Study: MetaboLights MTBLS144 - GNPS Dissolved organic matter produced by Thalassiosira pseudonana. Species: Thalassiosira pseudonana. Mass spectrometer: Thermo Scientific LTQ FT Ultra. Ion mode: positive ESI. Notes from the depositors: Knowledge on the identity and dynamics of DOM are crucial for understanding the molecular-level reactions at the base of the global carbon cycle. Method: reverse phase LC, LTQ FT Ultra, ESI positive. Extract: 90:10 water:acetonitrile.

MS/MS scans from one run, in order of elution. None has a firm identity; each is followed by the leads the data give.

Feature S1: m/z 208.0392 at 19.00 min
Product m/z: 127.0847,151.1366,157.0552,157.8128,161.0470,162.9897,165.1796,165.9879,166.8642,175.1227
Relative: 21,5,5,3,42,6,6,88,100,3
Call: Likely inorganic or metal-containing ion. This scan alone may not settle the call. (p = 0.76)

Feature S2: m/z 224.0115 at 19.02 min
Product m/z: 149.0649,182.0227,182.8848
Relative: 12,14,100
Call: Likely inorganic or metal-containing ion. This scan alone may not settle the call. (p = 0.78)

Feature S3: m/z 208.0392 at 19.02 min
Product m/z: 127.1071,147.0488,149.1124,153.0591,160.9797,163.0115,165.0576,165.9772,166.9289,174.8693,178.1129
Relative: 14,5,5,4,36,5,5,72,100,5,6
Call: Likely inorganic or metal-containing ion. This scan alone may not settle the call. (p = 0.56)

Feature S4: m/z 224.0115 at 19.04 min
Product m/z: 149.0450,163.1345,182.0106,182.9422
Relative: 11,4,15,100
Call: Likely inorganic or metal-containing ion. This scan alone may not settle the call. (p = 0.78)

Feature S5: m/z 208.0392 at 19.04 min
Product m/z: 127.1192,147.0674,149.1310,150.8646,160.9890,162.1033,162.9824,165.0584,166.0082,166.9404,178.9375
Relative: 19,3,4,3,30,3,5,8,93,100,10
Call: Likely inorganic or metal-containing ion. This scan alone may not settle the call. (p = 0.77)

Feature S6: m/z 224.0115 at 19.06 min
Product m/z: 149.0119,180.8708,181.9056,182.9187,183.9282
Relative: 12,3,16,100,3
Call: Likely inorganic or metal-containing ion. This scan alone may not settle the call. (p = 0.78)

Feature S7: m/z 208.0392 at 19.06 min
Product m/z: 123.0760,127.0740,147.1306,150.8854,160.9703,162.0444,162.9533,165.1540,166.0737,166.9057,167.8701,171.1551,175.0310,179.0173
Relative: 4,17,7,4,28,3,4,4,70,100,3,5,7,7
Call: Likely inorganic or metal-containing ion. This scan alone may not settle the call. (p = 0.78)

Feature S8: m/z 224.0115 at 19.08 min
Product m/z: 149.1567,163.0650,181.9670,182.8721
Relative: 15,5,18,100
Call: Likely inorganic or metal-containing ion. This scan alone may not settle the call. (p = 0.77)

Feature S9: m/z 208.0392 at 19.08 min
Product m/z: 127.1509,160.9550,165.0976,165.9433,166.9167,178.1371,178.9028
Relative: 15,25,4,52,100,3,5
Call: Likely inorganic or metal-containing ion. This scan alone may not settle the call. (p = 0.74)

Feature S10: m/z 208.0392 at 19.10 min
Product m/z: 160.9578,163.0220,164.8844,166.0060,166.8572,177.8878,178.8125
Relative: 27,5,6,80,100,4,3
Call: Likely inorganic or metal-containing ion. This scan alone may not settle the call. (p = 0.78)

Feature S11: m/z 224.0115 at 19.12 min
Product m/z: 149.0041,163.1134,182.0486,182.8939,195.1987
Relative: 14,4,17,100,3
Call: Likely inorganic or metal-containing ion. This scan alone may not settle the call. (p = 0.78)

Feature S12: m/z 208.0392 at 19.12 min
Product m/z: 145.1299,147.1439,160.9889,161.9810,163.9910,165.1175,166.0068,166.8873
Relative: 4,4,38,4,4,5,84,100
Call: Likely inorganic or metal-containing ion. This scan alone may not settle the call. (p = 0.76)

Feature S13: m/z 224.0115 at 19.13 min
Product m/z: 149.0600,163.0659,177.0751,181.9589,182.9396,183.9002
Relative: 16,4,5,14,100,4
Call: Likely inorganic or metal-containing ion. This scan alone may not settle the call. (p = 0.76)

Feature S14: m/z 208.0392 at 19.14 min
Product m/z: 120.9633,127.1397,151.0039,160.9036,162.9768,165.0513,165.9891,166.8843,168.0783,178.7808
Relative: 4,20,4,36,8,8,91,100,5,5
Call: Likely inorganic or metal-containing ion. This scan alone may not settle the call. (p = 0.64)

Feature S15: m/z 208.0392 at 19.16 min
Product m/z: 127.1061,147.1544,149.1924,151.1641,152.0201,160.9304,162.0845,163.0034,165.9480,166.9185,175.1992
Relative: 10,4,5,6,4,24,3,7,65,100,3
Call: Likely inorganic or metal-containing ion. This scan alone may not settle the call. (p = 0.78)

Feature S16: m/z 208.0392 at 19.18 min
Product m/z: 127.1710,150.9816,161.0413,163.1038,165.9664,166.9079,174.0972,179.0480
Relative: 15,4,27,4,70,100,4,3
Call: Likely inorganic or metal-containing ion. This scan alone may not settle the call. (p = 0.78)
